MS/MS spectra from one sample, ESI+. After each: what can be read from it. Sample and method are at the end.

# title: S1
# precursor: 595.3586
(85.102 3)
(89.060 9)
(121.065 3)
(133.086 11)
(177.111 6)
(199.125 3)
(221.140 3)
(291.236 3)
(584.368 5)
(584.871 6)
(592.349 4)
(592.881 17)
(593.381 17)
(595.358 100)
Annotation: Fragments with one fitting formula: 133.086 C6H13O3+, 121.065 C8H9O+, 89.060 C4H9O2+. Often a marker: 133.086 (polyethylene glycol unit), 89.060 (polyethylene glycol unit); isomers are possible. No formula scored well. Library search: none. Eluted at 6.2 min.

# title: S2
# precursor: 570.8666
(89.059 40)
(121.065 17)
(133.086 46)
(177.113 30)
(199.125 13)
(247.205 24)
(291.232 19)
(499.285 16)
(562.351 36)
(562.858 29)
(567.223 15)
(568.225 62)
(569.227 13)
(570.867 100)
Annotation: Fragments with one fitting formula: 133.086 C6H13O3+, 121.065 C8H9O+, 89.059 C4H9O2+. Often a marker: 133.086 (polyethylene glycol unit), 89.059 (polyethylene glycol unit); isomers are possible. No formula scored well. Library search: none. Eluted at 6.2 min.

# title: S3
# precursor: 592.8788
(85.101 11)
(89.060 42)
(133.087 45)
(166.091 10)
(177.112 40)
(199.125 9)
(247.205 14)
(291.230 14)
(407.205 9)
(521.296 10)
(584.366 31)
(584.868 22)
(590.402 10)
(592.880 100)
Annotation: Fragments with one fitting formula: 89.060 C4H9O2+, 85.101 C6H13+. Often a marker: 89.060 (polyethylene glycol unit); isomers are possible. No formula scored well. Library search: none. Eluted at 6.2 min.

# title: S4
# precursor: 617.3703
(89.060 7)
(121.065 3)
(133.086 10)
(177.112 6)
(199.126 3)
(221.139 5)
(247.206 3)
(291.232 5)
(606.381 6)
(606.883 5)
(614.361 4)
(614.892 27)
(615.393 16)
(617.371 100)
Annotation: Fragments with one fitting formula: 133.086 C6H13O3+, 121.065 C8H9O+, 89.060 C4H9O2+. Often a marker: 133.086 (polyethylene glycol unit), 89.060 (polyethylene glycol unit); isomers are possible. No formula scored well. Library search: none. Eluted at 6.2 min.

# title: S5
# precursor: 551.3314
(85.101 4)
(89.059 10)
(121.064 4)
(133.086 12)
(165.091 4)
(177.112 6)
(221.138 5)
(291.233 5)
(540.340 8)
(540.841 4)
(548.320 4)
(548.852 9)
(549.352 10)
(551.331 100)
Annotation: Fragments with one fitting formula: 165.091 C10H13O2+, 133.086 C6H13O3+, 121.064 C8H9O+, 89.059 C4H9O2+, 85.101 C6H13+. Often a marker: 133.086 (polyethylene glycol unit), 89.059 (polyethylene glycol unit); isomers are possible. No formula scored well. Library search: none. Eluted at 6.2 min.

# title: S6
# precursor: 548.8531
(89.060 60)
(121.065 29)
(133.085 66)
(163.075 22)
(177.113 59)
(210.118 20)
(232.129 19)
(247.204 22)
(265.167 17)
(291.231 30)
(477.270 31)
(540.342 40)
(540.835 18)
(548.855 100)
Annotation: Fragments with one fitting formula: 121.065 C8H9O+, 89.060 C4H9O2+. Often a marker: 89.060 (polyethylene glycol unit); isomers are possible. No formula scored well. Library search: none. Eluted at 6.2 min.

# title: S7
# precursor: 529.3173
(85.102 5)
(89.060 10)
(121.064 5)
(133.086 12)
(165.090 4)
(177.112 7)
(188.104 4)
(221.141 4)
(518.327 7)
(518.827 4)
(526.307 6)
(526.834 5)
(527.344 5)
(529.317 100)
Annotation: Ion formula probably C31H45O7+. A better scan would help confirm this. Eluted at 6.2 min.

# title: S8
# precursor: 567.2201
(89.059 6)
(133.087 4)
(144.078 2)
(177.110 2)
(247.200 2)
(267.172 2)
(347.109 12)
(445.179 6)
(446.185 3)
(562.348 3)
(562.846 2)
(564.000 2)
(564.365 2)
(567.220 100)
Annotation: Ion formula probably C29H36NaO10+. A better scan would help confirm this. Eluted at 6.2 min.

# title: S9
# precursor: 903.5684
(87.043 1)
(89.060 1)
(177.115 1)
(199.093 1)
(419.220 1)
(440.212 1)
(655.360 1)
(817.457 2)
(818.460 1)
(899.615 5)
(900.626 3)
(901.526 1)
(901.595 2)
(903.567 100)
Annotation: Ion formula probably C45H84NaO16+. This ion alone may not settle the call. Eluted at 6.2 min.

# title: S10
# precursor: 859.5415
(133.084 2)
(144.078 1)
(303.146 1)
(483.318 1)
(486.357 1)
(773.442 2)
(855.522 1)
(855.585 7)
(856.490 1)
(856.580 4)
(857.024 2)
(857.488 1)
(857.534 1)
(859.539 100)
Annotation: Ion formula probably C43H80NaO15+. A better scan would help confirm this. Eluted at 6.3 min.

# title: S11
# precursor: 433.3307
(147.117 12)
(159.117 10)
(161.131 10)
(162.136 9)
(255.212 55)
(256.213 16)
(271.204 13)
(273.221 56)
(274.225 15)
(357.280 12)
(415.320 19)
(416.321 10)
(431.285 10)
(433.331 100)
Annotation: The ion is C27H45O4+. A better scan would help confirm this. Eluted at 6.3 min.

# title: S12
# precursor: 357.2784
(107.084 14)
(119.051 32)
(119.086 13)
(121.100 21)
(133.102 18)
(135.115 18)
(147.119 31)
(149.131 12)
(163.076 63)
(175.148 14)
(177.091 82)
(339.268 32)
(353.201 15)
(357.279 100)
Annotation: Ion formula probably C24H37O2+. Eluted at 6.3 min.

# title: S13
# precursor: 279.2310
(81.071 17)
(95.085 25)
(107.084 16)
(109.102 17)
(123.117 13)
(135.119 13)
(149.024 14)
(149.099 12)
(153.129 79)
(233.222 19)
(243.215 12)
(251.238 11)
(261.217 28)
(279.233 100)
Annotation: Fragments with one fitting formula: 123.117 C9H15+, 95.085 C7H11+. No formula scored well. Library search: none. Eluted at 6.3 min.

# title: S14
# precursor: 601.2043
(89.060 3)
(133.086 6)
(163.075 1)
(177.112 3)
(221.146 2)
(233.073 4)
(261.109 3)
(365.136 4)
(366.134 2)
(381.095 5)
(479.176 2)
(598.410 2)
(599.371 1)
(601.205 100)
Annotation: Ion formula probably C32H34NaO10+. A better scan would help confirm this. Eluted at 6.3 min.

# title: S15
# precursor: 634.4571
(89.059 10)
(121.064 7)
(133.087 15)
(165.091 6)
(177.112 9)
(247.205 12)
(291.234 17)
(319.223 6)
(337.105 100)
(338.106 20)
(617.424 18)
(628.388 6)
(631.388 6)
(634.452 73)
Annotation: Fragments with one fitting formula: 165.091 C10H13O2+, 89.059 C4H9O2+. No formula scored well. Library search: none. Eluted at 6.3 min.

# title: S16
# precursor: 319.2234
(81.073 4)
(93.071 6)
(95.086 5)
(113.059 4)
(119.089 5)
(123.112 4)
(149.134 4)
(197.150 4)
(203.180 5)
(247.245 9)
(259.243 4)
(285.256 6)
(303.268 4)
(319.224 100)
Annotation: No formula scored well. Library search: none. Eluted at 6.3 min.

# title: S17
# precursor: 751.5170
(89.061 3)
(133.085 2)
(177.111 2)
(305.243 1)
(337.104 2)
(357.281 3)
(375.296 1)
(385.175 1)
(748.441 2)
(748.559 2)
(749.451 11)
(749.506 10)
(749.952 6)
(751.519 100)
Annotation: Ion formula probably C37H76NaO13+. This ion alone may not settle the call. Eluted at 6.3 min.

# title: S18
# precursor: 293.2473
(83.048 5) C5H7O+
(95.048 15) C6H7O+
(95.088 6)
(97.103 5)
(113.060 89) C6H9O2+
(114.066 7)
(119.016 4)
(123.117 8) C9H15+
(135.116 3)
(233.087 3)
(239.093 3)
(261.144 3)
(277.217 3)
(293.247 100) C19H33O2+ (precursor)
Annotation: Ion formula probably C19H33O2+. A better scan would help confirm this. Eluted at 6.3 min.
Ranked candidates for C19H32O2 [M+H]+: ethyl (2E,4E)-9-cyclohexyl-3,7-dimethylnona-2,4-dienoate, CCOC(=O)C=C(C)C=CCC(C)CCC1CCCCC1 (0.10); CC(C=CCC(C)CCC(C)=C(C)C)=CC(=O)OC(C)C (0.06); Androstane-3,17-diol, CC12CCC3C(CCC4CC(O)CCC43C)C1CCC2O (0.05); cyclopropylmethyl 3,7,11-trimethyldodeca-2,4-dienoate, CC(C=CCC(C)CCCC(C)C)=CC(=O)OCC1CC1 (0.03); none of these (0.76)

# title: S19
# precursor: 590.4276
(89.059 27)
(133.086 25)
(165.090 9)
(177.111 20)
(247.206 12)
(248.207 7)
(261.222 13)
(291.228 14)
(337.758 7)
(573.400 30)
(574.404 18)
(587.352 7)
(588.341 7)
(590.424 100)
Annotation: Ion formula probably C31H60NO9+. A better scan would help confirm this. Eluted at 6.3 min.

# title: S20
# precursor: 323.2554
(81.069 2) C6H9+
(97.100 3) C7H13+
(135.117 2) C10H15+
(139.111 3) C9H15O+
(163.149 2)
(171.138 3) C10H19O2+
(177.166 2)
(199.172 2)
(213.189 2)
(247.241 4) C18H31+ (H5NaO3 lost)
(265.252 12) C18H33O+ (H3NaO2 lost)
(283.262 14) C18H35O2+ (HNaO lost)
(284.265 2)
(323.255 100) C18H36NaO3+ (precursor)
Annotation: Ion formula probably C18H36NaO3+. Eluted at 6.4 min.

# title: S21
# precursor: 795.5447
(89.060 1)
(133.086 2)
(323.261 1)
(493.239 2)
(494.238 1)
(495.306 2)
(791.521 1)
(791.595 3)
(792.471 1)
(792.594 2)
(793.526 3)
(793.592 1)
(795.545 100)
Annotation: Ion formula probably C39H80NaO14+. This ion alone may not settle the call. Eluted at 6.4 min.

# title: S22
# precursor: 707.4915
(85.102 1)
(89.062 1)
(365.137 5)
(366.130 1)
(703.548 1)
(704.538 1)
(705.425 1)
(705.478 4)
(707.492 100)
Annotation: Ion formula probably C35H72NaO12+. This ion alone may not settle the call. Eluted at 6.4 min.

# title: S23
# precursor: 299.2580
(81.070 10) C6H9+
(83.085 10) C6H11+
(95.084 8)
(97.102 10) C7H13+
(109.102 7)
(111.115 8)
(123.116 7) C9H15+
(125.132 6) C9H17+
(141.127 35) C9H17O+
(245.226 13) C18H29+ (3 H2O lost)
(253.253 18)
(263.238 17)
(281.248 20) C18H33O2+ (H2O lost)
(299.257 100) C18H35O3+ (precursor)
Annotation: C18H35O3+; most likely C18H34O3 as [M+H]+. No structure assigned. Eluted at 6.6 min.
Ranked candidates for C18H34O3 [M+H]+: 10-Oxooctadecanoic acid, CCCCCCCCC(=O)CCCCCCCCC(=O)O (0.26); FA 18:1+1O, CCCCCCCCC1OC1CCCCCCCC(=O)O (0.05); none of these (0.69)

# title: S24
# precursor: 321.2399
(79.054 9) C6H7+
(81.069 15) C6H9+
(83.086 13) C6H11+
(87.044 27) C4H7O2+
(95.086 21) C7H11+
(109.101 12) C8H13+
(113.060 35) C6H9O2+
(114.062 9)
(121.102 15) C9H13+
(135.116 9) C10H15+
(245.230 10)
(305.282 15)
(319.263 24)
(321.240 100) C18H34NaO3+ (precursor)
Annotation: Ion formula probably C18H34NaO3+. A better scan would help confirm this. Eluted at 6.6 min.

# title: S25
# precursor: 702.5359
(85.102 4) C6H13+
(89.059 19) C4H9O2+
(113.132 2) C8H17+
(133.085 16) C6H13O3+
(134.089 2)
(177.112 10) C8H17O4+
(183.210 2) C13H27+
(271.259 2)
(359.257 2) C23H35O3+
(363.289 15) C23H39O3+
(364.290 3)
(685.508 11) C35H73O12+ (NH3 lost)
(686.508 5)
(702.537 100) C35H76NO12+ (precursor)
Annotation: [M+NH4]+ of C35H72O12; a weak lead is CCCCCCCCCCCCCOCCOCCOCCOCCOCCOCCOCCOCCOCCOCCOCCO or something close to it. Class: Organooxygen compounds. Eluted at 6.6 min.
Ranked candidates for C35H72O12 [M+NH4]+: CCCCCCCCCCCCCOCCOCCOCCOCCOCCOCCOCCOCCOCCOCCOCCO (0.41); CC(C)CCCCCCCCCCOCCOCCOCCOCCOCCOCCOCCOCCOCCOCCOCCO (0.07); none of these (0.52)

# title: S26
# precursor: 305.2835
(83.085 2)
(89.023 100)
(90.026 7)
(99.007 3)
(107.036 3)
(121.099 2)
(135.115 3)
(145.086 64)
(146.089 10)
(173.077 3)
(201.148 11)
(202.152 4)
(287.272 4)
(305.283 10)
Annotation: The ion is C21H37O+. A better scan would help confirm this. Some main peaks are unassigned, so the spectrum may be mixed. Eluted at 6.6 min.

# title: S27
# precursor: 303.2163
(89.023 100) C3H5O3+
(90.026 2)
(107.035 1)
(135.028 1)
(145.086 91) C7H13O3+
(146.088 6)
(173.082 3)
(191.093 1)
(201.148 16) C11H21O3+
(202.152 2)
(219.158 2)
(247.153 1)
(303.219 1) C16H31O5+ (precursor)
Annotation: Likely dibutyl 2-butoxybutanedioate, CCCCOC(=O)CC(OCCCC)C(=O)OCCCC (C16H30O5, [M+H]+). Eluted at 6.6 min.
Ranked candidates for C16H30O5 [M+H]+: dibutyl 2-butoxybutanedioate, CCCCOC(=O)CC(OCCCC)C(=O)OCCCC (0.72); bis(2-methylpropyl) 2-(2-methylpropoxy)butanedioate, CC(C)COC(=O)CC(OCC(C)C)C(=O)OCC(C)C (0.03); none of these (0.25)

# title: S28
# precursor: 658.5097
(85.102 4) C6H13+
(87.044 2) C4H7O2+
(89.059 16) C4H9O2+
(117.091 2) C6H13O2+
(133.086 17) C6H13O3+
(177.112 7) C8H17O4+
(183.211 3)
(221.139 2)
(315.291 3) C22H37N+•
(355.281 18)
(356.284 4)
(641.484 17) C33H69O11+ (NH3 lost)
(642.486 6)
(658.511 100) C33H72NO11+ (precursor)
Annotation: The ion is C33H72NO11+. Eluted at 6.6 min.

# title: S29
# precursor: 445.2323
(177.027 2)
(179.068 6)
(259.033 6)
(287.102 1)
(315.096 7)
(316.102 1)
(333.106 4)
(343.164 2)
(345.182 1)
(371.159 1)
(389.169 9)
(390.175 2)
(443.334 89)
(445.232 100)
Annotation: Ion formula probably C20H39NaO7P+. Eluted at 6.6 min.

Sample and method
Sample origin: Homo sapiens
Mass spectrometer: maXis
Preparation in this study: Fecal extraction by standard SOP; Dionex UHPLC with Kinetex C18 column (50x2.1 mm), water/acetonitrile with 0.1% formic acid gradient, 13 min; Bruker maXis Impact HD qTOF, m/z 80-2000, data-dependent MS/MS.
Material: feces
Study: Danone fermentation study
